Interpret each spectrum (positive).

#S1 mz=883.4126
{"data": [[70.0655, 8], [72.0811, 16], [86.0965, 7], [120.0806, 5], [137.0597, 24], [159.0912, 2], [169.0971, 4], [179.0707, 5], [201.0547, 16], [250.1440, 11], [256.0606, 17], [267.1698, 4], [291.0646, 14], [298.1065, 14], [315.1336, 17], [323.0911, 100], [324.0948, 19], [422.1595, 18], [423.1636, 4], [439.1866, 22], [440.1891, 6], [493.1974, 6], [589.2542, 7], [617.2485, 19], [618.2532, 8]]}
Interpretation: By mass alone: 86.0965 C5H12N+, 72.0811 C4H10N+, 70.0655 C4H8N+. RT 3.4 min.

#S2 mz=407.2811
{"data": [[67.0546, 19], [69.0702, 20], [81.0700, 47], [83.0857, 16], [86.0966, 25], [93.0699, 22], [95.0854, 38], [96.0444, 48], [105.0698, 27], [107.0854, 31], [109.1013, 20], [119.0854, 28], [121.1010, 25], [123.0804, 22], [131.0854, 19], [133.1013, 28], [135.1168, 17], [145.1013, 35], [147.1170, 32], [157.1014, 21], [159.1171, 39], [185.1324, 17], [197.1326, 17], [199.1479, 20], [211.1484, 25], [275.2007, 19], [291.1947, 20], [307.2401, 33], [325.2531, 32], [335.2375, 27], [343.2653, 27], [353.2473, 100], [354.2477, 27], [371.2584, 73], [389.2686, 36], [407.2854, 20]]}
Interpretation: Ranked ion formulas (unconfirmed): C23H40N2O2P+ (96% of fragment height). Precursor loses 2 H2O to 371.2584, CH2O2 + H2O to 343.2653. By mass alone: 159.1171 C12H15+, 157.1014 C12H13+, 147.1170 C11H15+, 145.1013 C11H13+, 135.1168 C10H15+, 133.1013 C10H13+, 131.0854 C10H11+, 119.0854 C9H11+, 109.1013 C8H13+, 107.0854 C8H11+, 105.0698 C8H9+, 95.0854 C7H11+, 93.0699 C7H9+, 86.0966 C5H12N+, 83.0857 C6H11+, 81.0700 C6H9+, 69.0702 C5H9+, 67.0546 C5H7+. Possible markers: 86.0966 (leucine or isoleucine immonium). RT 3.4 min.

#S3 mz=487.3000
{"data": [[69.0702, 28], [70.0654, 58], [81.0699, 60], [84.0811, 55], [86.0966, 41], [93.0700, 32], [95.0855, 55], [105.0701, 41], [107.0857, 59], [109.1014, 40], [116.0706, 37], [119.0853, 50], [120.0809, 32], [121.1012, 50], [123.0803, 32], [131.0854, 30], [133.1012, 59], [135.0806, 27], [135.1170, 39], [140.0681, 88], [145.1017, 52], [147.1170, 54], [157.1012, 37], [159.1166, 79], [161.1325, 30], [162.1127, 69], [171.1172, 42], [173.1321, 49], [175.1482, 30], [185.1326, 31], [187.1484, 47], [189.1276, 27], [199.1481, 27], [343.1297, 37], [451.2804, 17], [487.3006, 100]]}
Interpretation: Precursor loses 2 H2O to 451.2804. By mass alone: 171.1172 C13H15+, 161.1325 C12H17+, 159.1166 C12H15+, 157.1012 C12H13+, 147.1170 C11H15+, 145.1017 C11H13+, 135.1170 C10H15+, 133.1012 C10H13+, 131.0854 C10H11+, 120.0809 C8H10N+, 119.0853 C9H11+, 116.0706 C5H10NO2+, 109.1014 C8H13+, 107.0857 C8H11+, 105.0701 C8H9+, 95.0855 C7H11+, 93.0700 C7H9+, 86.0966 C5H12N+, 84.0811 C5H10N+, 81.0699 C6H9+, 70.0654 C4H8N+, 69.0702 C5H9+. Possible markers: 120.0809 (phenylalanine immonium), 86.0966 (leucine or isoleucine immonium), 84.0811 (lysine or pipecolate immonium). RT 3.4 min.

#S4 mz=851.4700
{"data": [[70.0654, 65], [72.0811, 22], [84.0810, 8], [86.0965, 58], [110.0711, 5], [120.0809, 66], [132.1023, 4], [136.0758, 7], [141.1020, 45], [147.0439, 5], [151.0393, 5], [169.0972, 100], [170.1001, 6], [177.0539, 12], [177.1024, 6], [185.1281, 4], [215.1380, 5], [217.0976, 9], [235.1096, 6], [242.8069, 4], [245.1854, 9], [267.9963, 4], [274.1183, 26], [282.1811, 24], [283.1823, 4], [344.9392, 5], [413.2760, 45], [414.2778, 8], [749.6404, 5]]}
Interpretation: Ion C43H63N8O10+, likely [M+H]+ of C43H62N8O10; structure open. RT 3.5 min.
Annotated peaks: 70.0654 C4H8N+; 72.0811 C4H10N+; 84.0810 C5H10N+; 86.0965 C5H12N+; 110.0711 C5H8N3+; 120.0809 C8H10N+; 132.1023 C6H14NO2+; 136.0758 C8H10NO+; 141.1020 C7H13N2O+; 147.0439 C9H7O2+; 151.0393 C8H7O3+; 169.0972 C8H13N2O2+; 177.0539 C10H9O3+; 177.1024 C10H13N2O+; 185.1281 C9H17N2O2+; 217.0976 C12H13N2O2+; 235.1096 C12H15N2O3+; 245.1854 C12H25N2O3+; 274.1183 C14H16N3O3+; 282.1811 C14H24N3O3+
Ranked candidates for C43H62N8O10 [M+H]+: 0.10 CC(C)CC(NC(=O)C(CC(C)C)NC(=O)C(C)NC(=O)C1CCCN1C(=O)C(Cc1ccccc1)NC(=O)CNC(=O)C(CO)NC(=O)C(N)Cc1ccccc1)C(=O)O (in silico); 0.90 something else

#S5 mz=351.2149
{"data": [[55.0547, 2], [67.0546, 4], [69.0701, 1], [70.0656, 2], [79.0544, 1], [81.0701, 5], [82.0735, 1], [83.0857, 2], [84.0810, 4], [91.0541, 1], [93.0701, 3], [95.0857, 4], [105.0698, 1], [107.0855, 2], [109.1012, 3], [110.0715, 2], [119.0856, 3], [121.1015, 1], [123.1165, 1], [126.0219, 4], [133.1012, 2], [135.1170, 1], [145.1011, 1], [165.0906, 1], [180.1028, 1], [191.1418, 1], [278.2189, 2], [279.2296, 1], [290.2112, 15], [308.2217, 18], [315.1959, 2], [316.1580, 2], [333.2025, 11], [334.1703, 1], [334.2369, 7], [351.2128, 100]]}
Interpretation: Precursor loses 2 H2O to 315.1959. By mass alone: 145.1011 C11H13+, 135.1170 C10H15+, 133.1012 C10H13+, 123.1165 C9H15+, 119.0856 C9H11+, 109.1012 C8H13+, 107.0855 C8H11+, 105.0698 C8H9+, 95.0857 C7H11+, 93.0701 C7H9+, 91.0541 C7H7+, 84.0810 C5H10N+, 83.0857 C6H11+, 81.0701 C6H9+, 79.0544 C6H7+, 70.0656 C4H8N+, 69.0701 C5H9+, 67.0546 C5H7+, 55.0547 C4H7+. Possible markers: 84.0810 (lysine or pipecolate immonium). RT 3.4 min.

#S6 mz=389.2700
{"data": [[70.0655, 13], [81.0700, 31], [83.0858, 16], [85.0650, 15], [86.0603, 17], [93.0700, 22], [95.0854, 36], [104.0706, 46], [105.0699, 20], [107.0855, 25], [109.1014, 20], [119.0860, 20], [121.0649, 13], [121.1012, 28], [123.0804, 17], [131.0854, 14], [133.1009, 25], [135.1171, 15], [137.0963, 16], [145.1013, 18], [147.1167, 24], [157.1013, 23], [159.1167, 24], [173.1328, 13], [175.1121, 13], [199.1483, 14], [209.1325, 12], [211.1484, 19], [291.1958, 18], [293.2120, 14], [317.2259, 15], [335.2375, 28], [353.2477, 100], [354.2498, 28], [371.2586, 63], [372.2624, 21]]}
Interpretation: Precursor loses H2O to 371.2586, 2 H2O to 353.2477, 3 H2O to 335.2375. By mass alone: 173.1328 C13H17+, 159.1167 C12H15+, 157.1013 C12H13+, 147.1167 C11H15+, 145.1013 C11H13+, 135.1171 C10H15+, 133.1009 C10H13+, 131.0854 C10H11+, 119.0860 C9H11+, 109.1014 C8H13+, 107.0855 C8H11+, 105.0699 C8H9+, 104.0706 C4H10NO2+, 95.0854 C7H11+, 93.0700 C7H9+, 86.0603 C4H8NO+, 83.0858 C6H11+, 81.0700 C6H9+, 70.0655 C4H8N+. RT 3.4 min.

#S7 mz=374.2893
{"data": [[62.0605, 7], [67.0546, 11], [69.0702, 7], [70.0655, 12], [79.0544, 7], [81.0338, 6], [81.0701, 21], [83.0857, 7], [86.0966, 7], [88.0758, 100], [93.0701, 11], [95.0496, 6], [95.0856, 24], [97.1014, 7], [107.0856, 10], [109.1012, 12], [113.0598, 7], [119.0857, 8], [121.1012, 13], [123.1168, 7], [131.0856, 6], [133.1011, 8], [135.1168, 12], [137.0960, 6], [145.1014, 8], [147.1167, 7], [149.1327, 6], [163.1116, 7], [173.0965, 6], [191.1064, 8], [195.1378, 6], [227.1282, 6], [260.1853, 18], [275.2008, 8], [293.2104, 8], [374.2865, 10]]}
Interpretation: Tentative composition C20H40NO5+. This scan alone may not settle the call. RT 3.4 min.
Annotated peaks: 62.0605 C2H8NO+; 67.0546 C5H7+; 69.0702 C5H9+; 70.0655 C4H8N+; 79.0544 C6H7+; 81.0338 C5H5O+; 81.0701 C6H9+; 83.0857 C6H11+; 86.0966 C5H12N+; 88.0758 C4H10NO+; 93.0701 C7H9+; 95.0496 C6H7O+; 95.0856 C7H11+; 97.1014 C7H13+; 107.0856 C8H11+; 109.1012 C8H13+; 113.0598 C6H9O2+; 119.0857 C9H11+; 123.1168 C9H15+; 131.0856 C10H11+; 133.1011 C10H13+; 135.1168 C10H15+; 137.0960 C9H13O+; 145.1014 C11H13+; 147.1167 C11H15+; 149.1327 C11H17+; 163.1116 C11H15O+; 173.0965 C12H13O+; 191.1064 C12H15O2+; 195.1378 C12H19O2+; 260.1853 C13H26NO4+; 275.2008 C18H27O2+; 293.2104 C18H29O3+; 374.2865 C20H40NO5+ precursor

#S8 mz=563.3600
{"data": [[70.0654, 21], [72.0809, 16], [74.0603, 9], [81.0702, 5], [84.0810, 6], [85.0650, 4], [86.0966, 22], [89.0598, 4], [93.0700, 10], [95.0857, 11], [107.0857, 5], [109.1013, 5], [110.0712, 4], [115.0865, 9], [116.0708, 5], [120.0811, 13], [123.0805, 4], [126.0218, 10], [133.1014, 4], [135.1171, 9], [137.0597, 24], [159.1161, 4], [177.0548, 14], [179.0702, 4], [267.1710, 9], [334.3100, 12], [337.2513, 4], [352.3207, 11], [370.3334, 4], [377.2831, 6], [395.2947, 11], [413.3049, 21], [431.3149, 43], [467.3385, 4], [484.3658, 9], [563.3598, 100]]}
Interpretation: By mass alone: 135.1171 C10H15+, 133.1014 C10H13+, 120.0811 C8H10N+, 116.0708 C5H10NO2+, 115.0865 C5H11N2O+, 109.1013 C8H13+, 107.0857 C8H11+, 95.0857 C7H11+, 93.0700 C7H9+, 89.0598 C4H9O2+, 86.0966 C5H12N+, 84.0810 C5H10N+, 81.0702 C6H9+, 74.0603 C3H8NO+, 72.0809 C4H10N+, 70.0654 C4H8N+. Possible markers: 120.0811 (phenylalanine immonium), 86.0966 (leucine or isoleucine immonium), 70.0654 (proline immonium). RT 3.4 min.

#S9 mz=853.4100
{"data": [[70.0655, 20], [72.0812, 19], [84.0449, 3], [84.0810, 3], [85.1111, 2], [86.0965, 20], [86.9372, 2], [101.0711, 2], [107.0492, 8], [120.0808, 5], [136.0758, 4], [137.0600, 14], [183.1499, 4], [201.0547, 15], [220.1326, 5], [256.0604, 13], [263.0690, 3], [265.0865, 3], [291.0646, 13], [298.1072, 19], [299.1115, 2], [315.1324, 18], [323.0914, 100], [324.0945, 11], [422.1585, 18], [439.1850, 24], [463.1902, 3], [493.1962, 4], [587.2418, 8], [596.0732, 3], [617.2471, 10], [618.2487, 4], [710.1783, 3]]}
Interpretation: By mass alone: 120.0808 C8H10N+, 86.0965 C5H12N+, 72.0812 C4H10N+, 70.0655 C4H8N+. Possible markers: 86.0965 (leucine or isoleucine immonium), 70.0655 (proline immonium). RT 3.4 min.

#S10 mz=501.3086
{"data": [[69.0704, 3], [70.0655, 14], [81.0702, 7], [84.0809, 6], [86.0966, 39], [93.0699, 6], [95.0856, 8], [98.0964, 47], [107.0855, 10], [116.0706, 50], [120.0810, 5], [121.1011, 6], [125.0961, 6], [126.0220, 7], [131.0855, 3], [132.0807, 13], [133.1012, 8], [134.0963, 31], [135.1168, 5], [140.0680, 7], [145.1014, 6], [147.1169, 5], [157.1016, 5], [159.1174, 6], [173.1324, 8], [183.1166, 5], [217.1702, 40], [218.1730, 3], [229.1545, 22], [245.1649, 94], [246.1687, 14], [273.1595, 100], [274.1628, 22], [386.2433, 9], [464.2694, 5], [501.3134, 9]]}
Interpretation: By mass alone: 173.1324 C13H17+, 159.1174 C12H15+, 157.1016 C12H13+, 147.1169 C11H15+, 145.1014 C11H13+, 134.0963 C9H12N+, 133.1012 C10H13+, 132.0807 C9H10N+, 120.0810 C8H10N+, 116.0706 C5H10NO2+, 107.0855 C8H11+, 98.0964 C6H12N+, 95.0856 C7H11+, 93.0699 C7H9+, 86.0966 C5H12N+, 84.0809 C5H10N+, 81.0702 C6H9+, 70.0655 C4H8N+. Possible markers: 86.0966 (leucine or isoleucine immonium). RT 3.4 min.

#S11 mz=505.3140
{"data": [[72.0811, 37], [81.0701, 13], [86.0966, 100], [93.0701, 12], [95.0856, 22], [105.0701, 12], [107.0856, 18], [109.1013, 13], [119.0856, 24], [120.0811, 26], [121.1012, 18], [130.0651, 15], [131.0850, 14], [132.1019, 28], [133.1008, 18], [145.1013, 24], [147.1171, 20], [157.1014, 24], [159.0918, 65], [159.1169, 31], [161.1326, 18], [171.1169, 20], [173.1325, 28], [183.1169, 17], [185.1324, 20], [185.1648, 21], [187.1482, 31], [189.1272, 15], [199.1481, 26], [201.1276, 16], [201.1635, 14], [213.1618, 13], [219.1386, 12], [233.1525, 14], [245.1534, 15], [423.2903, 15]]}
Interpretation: Ranked ion formulas (unconfirmed): C24H45N2O9+ (100% of fragment height). By mass alone: 173.1325 C13H17+, 171.1169 C13H15+, 161.1326 C12H17+, 159.1169 C12H15+, 157.1014 C12H13+, 147.1171 C11H15+, 145.1013 C11H13+, 130.0651 C9H8N+, 120.0811 C8H10N+, 119.0856 C9H11+, 109.1013 C8H13+, 107.0856 C8H11+, 105.0701 C8H9+, 95.0856 C7H11+, 93.0701 C7H9+, 86.0966 C5H12N+, 81.0701 C6H9+, 72.0811 C4H10N+. Possible markers: 130.0651 (indole methylene), 120.0811 (phenylalanine immonium), 86.0966 (leucine or isoleucine immonium). RT 3.4 min.

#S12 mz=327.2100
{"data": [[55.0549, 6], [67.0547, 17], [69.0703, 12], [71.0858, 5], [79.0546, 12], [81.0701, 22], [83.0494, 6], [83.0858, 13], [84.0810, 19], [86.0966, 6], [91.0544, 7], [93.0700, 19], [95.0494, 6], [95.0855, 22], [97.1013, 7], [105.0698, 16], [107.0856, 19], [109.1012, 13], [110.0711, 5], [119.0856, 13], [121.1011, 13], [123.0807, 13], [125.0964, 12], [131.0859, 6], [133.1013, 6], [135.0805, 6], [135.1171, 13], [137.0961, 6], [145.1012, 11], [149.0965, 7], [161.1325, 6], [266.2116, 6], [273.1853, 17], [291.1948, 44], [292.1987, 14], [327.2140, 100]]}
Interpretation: By mass alone: 161.1325 C12H17+, 145.1012 C11H13+, 135.1171 C10H15+, 133.1013 C10H13+, 131.0859 C10H11+, 119.0856 C9H11+, 109.1012 C8H13+, 107.0856 C8H11+, 105.0698 C8H9+, 97.1013 C7H13+, 95.0855 C7H11+, 93.0700 C7H9+, 91.0544 C7H7+, 86.0966 C5H12N+, 84.0810 C5H10N+, 83.0858 C6H11+, 81.0701 C6H9+, 79.0546 C6H7+, 71.0858 C5H11+, 69.0703 C5H9+, 67.0547 C5H7+, 55.0549 C4H7+. Possible markers: 84.0810 (lysine or pipecolate immonium). RT 3.4 min.

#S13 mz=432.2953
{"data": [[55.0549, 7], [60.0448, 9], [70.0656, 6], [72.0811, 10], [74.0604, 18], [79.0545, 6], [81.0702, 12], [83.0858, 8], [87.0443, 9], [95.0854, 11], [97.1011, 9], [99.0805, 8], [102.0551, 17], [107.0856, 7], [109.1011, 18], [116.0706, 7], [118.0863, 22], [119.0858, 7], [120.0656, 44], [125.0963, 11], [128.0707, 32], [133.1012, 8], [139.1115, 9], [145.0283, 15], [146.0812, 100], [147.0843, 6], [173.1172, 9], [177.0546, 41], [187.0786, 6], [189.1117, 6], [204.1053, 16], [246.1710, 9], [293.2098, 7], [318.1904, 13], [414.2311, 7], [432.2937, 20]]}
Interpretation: By mass alone: 146.0812 C6H12NO3+, 133.1012 C10H13+, 120.0656 C4H10NO3+, 119.0858 C9H11+, 118.0863 C5H12NO2+, 116.0706 C5H10NO2+, 109.1011 C8H13+, 107.0856 C8H11+, 102.0551 C4H8NO2+, 97.1011 C7H13+, 95.0854 C7H11+, 87.0443 C4H7O2+, 83.0858 C6H11+, 81.0702 C6H9+, 79.0545 C6H7+, 74.0604 C3H8NO+, 72.0811 C4H10N+, 70.0656 C4H8N+, 60.0448 C2H6NO+, 55.0549 C4H7+. RT 3.4 min.

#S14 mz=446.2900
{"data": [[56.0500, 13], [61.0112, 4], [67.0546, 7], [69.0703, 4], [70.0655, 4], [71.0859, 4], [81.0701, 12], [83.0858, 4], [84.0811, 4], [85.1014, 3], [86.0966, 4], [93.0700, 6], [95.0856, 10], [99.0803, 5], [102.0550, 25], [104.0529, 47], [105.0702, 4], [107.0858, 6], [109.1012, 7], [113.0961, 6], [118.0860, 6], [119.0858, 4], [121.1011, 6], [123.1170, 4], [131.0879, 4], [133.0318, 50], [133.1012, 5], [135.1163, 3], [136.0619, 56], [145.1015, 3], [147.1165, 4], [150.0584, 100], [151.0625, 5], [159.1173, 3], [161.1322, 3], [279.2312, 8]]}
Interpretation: Ion C23H44NO5S+, likely [M+H]+ of C23H43NO5S; structure open. This scan alone may not settle the call. RT 3.4 min.
Annotated peaks: 56.0500 C3H6N+; 67.0546 C5H7+; 69.0703 C5H9+; 70.0655 C4H8N+; 71.0859 C5H11+; 81.0701 C6H9+; 84.0811 C5H10N+; 93.0700 C7H9+; 95.0856 C7H11+; 99.0803 C6H11O+; 102.0550 C4H8NO2+; 104.0529 C4H10NS+; 107.0858 C8H11+; 109.1012 C8H13+; 113.0961 C7H13O+; 118.0860 C5H12NO2+; 123.1170 C9H15+; 133.0318 C5H9O2S+; 133.1012 C10H13+; 150.0584 C5H12NO2S+; 279.2312 C18H31O2+

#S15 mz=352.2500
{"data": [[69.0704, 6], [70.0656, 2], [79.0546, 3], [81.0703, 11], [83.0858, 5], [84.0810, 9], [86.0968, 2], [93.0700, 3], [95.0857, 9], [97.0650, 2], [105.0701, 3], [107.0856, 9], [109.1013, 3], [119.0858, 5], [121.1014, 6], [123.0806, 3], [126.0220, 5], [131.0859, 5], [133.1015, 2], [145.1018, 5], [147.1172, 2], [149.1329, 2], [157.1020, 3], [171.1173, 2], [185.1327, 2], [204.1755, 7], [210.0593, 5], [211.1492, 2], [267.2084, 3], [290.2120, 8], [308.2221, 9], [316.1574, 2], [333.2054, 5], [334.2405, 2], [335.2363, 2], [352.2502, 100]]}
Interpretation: Tentative composition C20H34NO4+. RT 3.4 min.
Annotated peaks: 69.0704 C5H9+; 70.0656 C4H8N+; 79.0546 C6H7+; 81.0703 C6H9+; 83.0858 C6H11+; 84.0810 C5H10N+; 86.0968 C5H12N+; 93.0700 C7H9+; 95.0857 C7H11+; 97.0650 C6H9O+; 105.0701 C8H9+; 107.0856 C8H11+; 109.1013 C8H13+; 119.0858 C9H11+; 123.0806 C8H11O+; 131.0859 C10H11+; 133.1015 C10H13+; 145.1018 C11H13+; 147.1172 C11H15+; 149.1329 C11H17+; 157.1020 C12H13+; 171.1173 C13H15+; 185.1327 C14H17+; 204.1755 C14H22N+; 290.2120 C18H28NO2+; 308.2221 C18H30NO3+; 334.2405 C20H32NO3+; 352.2502 C20H34NO4+ precursor

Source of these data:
Sample origin: Mus musculus
Mass spectrometer: Q Exactive
Preparation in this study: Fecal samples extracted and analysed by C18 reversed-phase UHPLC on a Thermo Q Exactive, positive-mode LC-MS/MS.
Latitude and longitude as deposited: 42.06 N, 87.67 W
Medium: regular chow diet
Strain: C57BL/6N
Method: C18 RP UHPLC, Q Exactive, positive mode
Time: day 4 of sleep disruption
Material: feces
Treatment: control (no sleep disruption)
Study: ONR MouseStudy
